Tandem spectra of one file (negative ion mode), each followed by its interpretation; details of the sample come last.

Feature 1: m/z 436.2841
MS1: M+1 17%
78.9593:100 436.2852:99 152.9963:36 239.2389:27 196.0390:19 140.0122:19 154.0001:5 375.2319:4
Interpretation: Tentatively the lipid LPE O-16:1 (C21H44NO6P, [M-H]-). Confidence 0.52. RT 14.9 min. Energy setting: 40.
Peaks:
  78.9593: O3P-
  140.0122: C2H7NO4P-
  152.9963: C3H6O5P-
  196.0390: C5H11NO5P-
  239.2389: C16H31O-
  436.2852: C21H43NO6P- (precursor)

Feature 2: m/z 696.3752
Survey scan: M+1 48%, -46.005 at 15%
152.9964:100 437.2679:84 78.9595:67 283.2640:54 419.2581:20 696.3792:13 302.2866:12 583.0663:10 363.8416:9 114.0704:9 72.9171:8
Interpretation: Ion formula probably C32H59NO13P-. Another ion of the same compound would help confirm this. Confidence 0.86. RT 15.1 min. Energy setting: 40.
Peaks:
  78.9595: O3P-
  152.9964: C3H6O5P-
  283.2640: C18H35O2-
  302.2866: C21H36N-
  419.2581: C21H40O6P-
  437.2679: C21H42O7P-
  696.3792: C32H59NO13P- (precursor)

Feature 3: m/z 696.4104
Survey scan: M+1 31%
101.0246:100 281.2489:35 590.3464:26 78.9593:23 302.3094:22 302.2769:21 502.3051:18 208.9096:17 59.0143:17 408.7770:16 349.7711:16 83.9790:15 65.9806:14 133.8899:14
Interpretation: No annotation. RT 14.8 min. Energy setting: 40.

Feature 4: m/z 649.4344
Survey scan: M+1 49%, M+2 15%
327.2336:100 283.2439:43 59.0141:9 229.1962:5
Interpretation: Tentative formulas, best first: C38H57N4O5-, score 0.10. RT 14.6 min. Energy setting: 40.

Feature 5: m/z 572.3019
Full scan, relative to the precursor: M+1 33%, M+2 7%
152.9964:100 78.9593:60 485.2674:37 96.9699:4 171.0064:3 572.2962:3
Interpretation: Tentatively the lipid LPS 22:4 (C28H48NO9P, [M-H]-). Confidence 0.57. RT 14.8 min. Energy setting: 40.
Peaks:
  78.9593: O3P-
  96.9699: H2O4P-
  152.9964: C3H6O5P-
  485.2674: C25H42O7P-
  572.2962: C28H47NO9P- (precursor)

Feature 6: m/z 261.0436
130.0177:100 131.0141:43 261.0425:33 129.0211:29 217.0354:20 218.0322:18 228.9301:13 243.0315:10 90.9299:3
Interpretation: Possibly a dimer of the ion at 130.0177. Tentative formulas, best first: C13H10ClN2O2-, score 0.32. RT 14.9 min. Energy setting: 40.

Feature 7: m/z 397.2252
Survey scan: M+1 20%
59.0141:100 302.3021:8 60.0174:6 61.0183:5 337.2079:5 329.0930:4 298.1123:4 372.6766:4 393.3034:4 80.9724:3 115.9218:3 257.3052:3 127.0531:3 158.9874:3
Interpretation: Tentative formulas, best first: C21H33O7-, score 0.18. RT 15.0 min. Energy setting: 40.

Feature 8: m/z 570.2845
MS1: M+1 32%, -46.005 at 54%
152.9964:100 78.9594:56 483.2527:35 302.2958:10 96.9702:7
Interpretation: Ion formula probably C28H45NO9P-. Class: Glycerophospholipids. Confidence 0.82. RT 14.6 min. Energy setting: 40.
Peaks:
  78.9594: O3P-
  96.9702: H2O4P-
  152.9964: C3H6O5P-
  483.2527: C25H40O7P-

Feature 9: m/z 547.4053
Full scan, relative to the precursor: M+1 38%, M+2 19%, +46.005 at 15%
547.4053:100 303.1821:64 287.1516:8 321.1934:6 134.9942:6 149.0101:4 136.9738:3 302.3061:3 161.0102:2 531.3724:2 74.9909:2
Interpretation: Tentative formulas, best first: C30H59O6S-, score 0.51. If right, neutral C30H60O6S, [M-H]-. Under C30H59O6S-: fragments: 303.1821 C15H27O6-, 287.1516 C14H23O6-, 149.0101 C4H5O6-, 134.9942 C3H3O6-. RT 14.8 min. Energy setting: 40.

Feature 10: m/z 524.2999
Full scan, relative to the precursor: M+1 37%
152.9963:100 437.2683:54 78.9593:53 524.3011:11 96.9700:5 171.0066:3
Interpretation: Probably LPS 18:0, C24H48NO9P, as [M-H]-. Confidence 0.86. RT 15.0 min. Energy setting: 40.
Peaks:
  78.9593: O3P-
  96.9700: H2O4P-
  152.9963: C3H6O5P-
  437.2683: C21H42O7P-
  524.3011: C24H47NO9P- (precursor)

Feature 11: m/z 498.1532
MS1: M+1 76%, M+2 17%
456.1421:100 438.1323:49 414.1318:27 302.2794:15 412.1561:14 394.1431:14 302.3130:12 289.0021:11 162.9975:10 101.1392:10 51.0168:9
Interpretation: Neutral losses: C2H2O to 456.1421, C2H4O2 to 438.1323. RT 14.7 min. Energy setting: 40.

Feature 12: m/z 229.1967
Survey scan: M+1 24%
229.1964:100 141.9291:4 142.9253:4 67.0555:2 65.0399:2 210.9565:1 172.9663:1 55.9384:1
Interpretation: Ion formula probably C17H25-. Another ion of the same compound would help confirm this. RT 14.6 min. Energy setting: 40.

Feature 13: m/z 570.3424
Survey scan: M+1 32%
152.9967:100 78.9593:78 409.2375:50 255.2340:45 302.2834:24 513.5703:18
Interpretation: Tentative formulas, best first: C26H53NO10P-, score 0.86. Under C26H53NO10P-: fragments: 409.2375 C19H38O7P-, 255.2340 C16H31O2-, 152.9967 C3H6O5P-, 78.9593 O3P-. RT 14.8 min. Energy setting: 40.

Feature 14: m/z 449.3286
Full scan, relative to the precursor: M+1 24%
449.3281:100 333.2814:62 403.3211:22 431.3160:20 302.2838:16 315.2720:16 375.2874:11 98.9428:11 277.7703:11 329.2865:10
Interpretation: Composition C27H45O5-; not identified further. RT 14.4 min. Energy setting: 40.

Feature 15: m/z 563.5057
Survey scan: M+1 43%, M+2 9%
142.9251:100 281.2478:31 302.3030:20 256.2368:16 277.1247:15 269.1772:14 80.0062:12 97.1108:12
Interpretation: Ion formula probably C36H67O4-. A better scan would help confirm this. Much of the strong signal is not assigned to this ion. RT 15.0 min. Energy setting: 40.

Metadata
Sample origin: Mus musculus
Acquired on: Thermo Q Exactive HF hybrid Orbitrap
Preparation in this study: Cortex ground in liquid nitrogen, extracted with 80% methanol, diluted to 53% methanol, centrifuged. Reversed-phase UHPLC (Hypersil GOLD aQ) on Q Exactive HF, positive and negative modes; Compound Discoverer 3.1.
This injection: material: anterior cingulate cortex; strain: C57 (wild-type control for Shank3b); genotype: wild type; chromatography: Reversed phase; Thermo Hypersil GOLD aQ (100 x 2.1mm,1.9um); treatment: WT
Title: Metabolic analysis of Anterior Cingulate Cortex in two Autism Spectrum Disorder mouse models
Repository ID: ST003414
